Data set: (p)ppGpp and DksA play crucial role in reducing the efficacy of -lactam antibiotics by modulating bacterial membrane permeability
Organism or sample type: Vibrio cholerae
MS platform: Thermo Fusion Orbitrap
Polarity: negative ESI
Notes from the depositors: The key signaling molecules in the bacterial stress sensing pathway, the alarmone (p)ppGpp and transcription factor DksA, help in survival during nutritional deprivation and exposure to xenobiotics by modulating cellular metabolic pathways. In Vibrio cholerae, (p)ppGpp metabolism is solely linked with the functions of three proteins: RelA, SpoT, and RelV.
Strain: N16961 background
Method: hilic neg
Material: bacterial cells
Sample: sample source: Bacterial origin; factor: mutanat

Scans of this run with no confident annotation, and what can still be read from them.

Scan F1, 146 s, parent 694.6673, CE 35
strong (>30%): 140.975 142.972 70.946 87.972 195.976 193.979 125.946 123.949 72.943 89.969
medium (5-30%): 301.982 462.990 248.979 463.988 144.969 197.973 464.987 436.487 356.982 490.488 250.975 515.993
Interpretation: Reads as inorganic or metal-containing ion. The spectrum may be mixed.

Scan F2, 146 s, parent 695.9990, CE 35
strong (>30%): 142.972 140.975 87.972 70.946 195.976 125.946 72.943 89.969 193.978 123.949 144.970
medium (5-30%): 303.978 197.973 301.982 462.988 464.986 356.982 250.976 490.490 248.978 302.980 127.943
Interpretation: Reads as inorganic or metal-containing ion. The spectrum may be mixed.

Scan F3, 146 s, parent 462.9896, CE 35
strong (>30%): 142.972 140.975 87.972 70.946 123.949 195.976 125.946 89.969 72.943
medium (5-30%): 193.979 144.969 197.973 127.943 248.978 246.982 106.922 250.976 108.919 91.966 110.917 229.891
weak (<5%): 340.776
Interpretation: Reads as inorganic or metal-containing ion.

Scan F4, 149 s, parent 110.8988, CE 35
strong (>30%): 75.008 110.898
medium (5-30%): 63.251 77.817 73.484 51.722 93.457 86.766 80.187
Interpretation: Reads as inorganic or metal-containing ion. A better scan would help confirm this.

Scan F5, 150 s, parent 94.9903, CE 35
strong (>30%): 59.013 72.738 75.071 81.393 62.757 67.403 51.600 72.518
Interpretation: Ion formula probably C2H4ClO2-. A better scan would help confirm this. Some main peaks are unassigned, so the spectrum may be mixed.

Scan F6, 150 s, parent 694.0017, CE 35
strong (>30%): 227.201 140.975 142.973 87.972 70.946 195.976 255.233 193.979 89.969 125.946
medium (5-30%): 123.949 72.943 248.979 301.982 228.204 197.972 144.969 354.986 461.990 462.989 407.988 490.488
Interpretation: Reads as inorganic or metal-containing ion. The spectrum may be mixed.

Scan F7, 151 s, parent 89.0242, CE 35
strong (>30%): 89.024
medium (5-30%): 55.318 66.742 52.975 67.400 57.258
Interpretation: Composition C3H5O3-; not identified further. A better scan would help confirm this.

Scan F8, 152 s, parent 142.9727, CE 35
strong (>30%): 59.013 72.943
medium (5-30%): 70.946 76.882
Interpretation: Reads as inorganic or metal-containing ion. A better scan would help confirm this. The spectrum may be mixed.
